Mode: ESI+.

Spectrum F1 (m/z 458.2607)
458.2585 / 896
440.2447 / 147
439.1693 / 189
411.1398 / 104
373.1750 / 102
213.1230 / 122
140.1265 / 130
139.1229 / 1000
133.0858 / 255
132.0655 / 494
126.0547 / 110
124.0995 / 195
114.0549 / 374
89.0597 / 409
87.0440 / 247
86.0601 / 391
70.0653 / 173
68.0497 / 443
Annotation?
C19H40NO11+; most likely C19H39NO11 as [M+H]+. No structure assigned. Likely class: Carboxylic acids and derivatives. This scan alone may not settle the call. Eluted at 117 s.
Peak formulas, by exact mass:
68.0497: C4H6N+
70.0653: C4H8N+
86.0601: C4H8NO+
87.0440: C4H7O2+
89.0597: C4H9O2+
114.0549: C5H8NO2+
126.0547: C6H8NO2+
132.0655: C5H10NO3+
458.2585: precursor

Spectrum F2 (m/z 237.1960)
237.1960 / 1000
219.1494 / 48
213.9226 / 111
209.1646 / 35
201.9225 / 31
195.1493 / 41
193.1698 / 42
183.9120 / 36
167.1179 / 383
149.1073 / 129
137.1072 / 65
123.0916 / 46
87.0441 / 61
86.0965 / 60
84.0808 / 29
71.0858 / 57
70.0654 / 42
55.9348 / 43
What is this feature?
Losses from the precursor: C3H6 to 195.1493. Small ions: 167.1179 C9H15N2O+, 149.1073 C9H13N2+, 137.1072 C8H13N2+, 123.0916 C7H11N2+, 86.0965 C5H12N+, 84.0808 C5H10N+, 71.0858 C5H11+, 70.0654 C4H8N+. Commonly read as 86.0965 (leucine or isoleucine immonium), though other structures fit. Candidate ion formulas, none certain: C14H25N2O+ 0.23. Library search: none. Eluted at 117 s.

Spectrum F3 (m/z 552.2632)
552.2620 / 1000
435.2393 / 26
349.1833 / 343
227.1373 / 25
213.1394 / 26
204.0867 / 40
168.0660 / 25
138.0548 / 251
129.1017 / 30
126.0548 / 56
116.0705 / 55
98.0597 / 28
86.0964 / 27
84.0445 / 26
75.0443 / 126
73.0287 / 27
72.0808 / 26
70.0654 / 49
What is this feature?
Ion formula probably C23H39N5NaO9+. This ion alone may not settle the call. Eluted at 117 s.
Peak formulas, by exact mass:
70.0654: C4H8N+
72.0808: C4H10N+
73.0287: C3H5O2+
75.0443: C3H7O2+
84.0445: C4H6NO+
86.0964: C5H12N+
98.0597: C5H8NO+
116.0705: C5H10NO2+
126.0548: C6H8NO2+
129.1017: C6H13N2O+
138.0548: C7H8NO2+
168.0660: C8H10NO3+
204.0867: C8H14NO5+
213.1394: C14H17N2+
227.1373: C9H20N2NaO3+
552.2620: precursor

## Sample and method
Sample origin: Homo sapiens
Mass spectrometer: Q Exactive
Study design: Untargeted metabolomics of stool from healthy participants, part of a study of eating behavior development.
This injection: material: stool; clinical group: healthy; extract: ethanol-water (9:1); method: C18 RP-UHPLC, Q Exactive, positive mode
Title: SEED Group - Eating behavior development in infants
Keywords: Metabolomics
Accession: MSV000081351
